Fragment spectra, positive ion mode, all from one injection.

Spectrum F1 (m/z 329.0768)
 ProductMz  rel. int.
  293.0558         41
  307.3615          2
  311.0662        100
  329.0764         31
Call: C16H13N2O6+; most likely C16H12N2O6 as [M+H]+. No structure assigned. This scan alone may not settle the call. Retention time: 51 s.
Structure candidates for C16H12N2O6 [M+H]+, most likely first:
Actinocin, Cc1c2oc3c(C)ccc(C(=O)O)c3nc-2c(C(=O)O)c(N)c1=O: 11%
Cc1cc(N=Nc2ccc(C(=O)O)c(C(=O)O)c2)ccc1C(=O)O (in silico): 6%
not listed: 83%
Peak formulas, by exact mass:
m/z 329.0764 C16H13N2O6+ (precursor)
m/z 311.0662 C16H11N2O5+ loss of H2O
m/z 293.0558 C16H9N2O4+ loss of 2 H2O

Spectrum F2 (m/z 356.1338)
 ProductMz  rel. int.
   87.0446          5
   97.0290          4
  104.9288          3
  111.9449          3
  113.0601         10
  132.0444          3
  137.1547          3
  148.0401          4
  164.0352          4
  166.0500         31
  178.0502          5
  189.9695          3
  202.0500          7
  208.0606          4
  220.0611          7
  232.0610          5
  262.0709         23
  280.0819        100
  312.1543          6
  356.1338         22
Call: Ion formula probably C16H22NO8+. Another ion of the same compound would help confirm this. Retention time: 53 s.
Peak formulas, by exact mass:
m/z 356.1338 C16H22NO8+ (precursor)
m/z 280.0819 C13H14NO6+ loss of C3H8O2
m/z 262.0709 C13H12NO5+ loss of C3H10O3
m/z 220.0611 C11H10NO4+
m/z 178.0502 C9H8NO3+
m/z 166.0500 C8H8NO3+
m/z 164.0352 C8H6NO3+
m/z 113.0601 C6H9O2+
m/z 87.0446 C4H7O2+

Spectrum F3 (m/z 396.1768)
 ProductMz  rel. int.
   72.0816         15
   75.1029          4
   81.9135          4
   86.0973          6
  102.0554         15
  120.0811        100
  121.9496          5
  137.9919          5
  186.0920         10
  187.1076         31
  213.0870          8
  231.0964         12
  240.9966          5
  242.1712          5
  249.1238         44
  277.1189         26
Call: [M+H]+ of C18H25N3O7; a weak lead is Phe-Glu-Thr, CC(O)C(NC(=O)C(CCC(=O)O)NC(=O)C(N)Cc1ccccc1)C(=O)O or something close to it. Retention time: 59 s.
Structure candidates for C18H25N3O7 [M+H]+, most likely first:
Phe-Glu-Thr, CC(O)C(NC(=O)C(CCC(=O)O)NC(=O)C(N)Cc1ccccc1)C(=O)O: 40%
Glu-Phe-Thr, CC(O)C(NC(=O)C(Cc1ccccc1)NC(=O)C(N)CCC(=O)O)C(=O)O: 20%
not listed: 40%
Peak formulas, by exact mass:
m/z 277.1189 C14H17N2O4+
m/z 249.1238 C13H17N2O3+
m/z 213.0870 C9H13N2O4+
m/z 187.1076 C8H15N2O3+
m/z 186.0920 C12H12NO+
m/z 120.0811 C8H10N+
m/z 102.0554 C4H8NO2+
m/z 86.0973 C5H12N+
m/z 72.0816 C4H10N+

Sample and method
Species: Homo sapiens
Mass spectrometer: Q Exactive
Preparation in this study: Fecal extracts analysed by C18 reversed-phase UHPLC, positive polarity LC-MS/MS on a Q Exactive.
Material: feces
Method: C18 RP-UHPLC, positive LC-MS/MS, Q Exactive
Time: day 03
Project: SEED - Hyperbaric Follow-Up Nov 2020
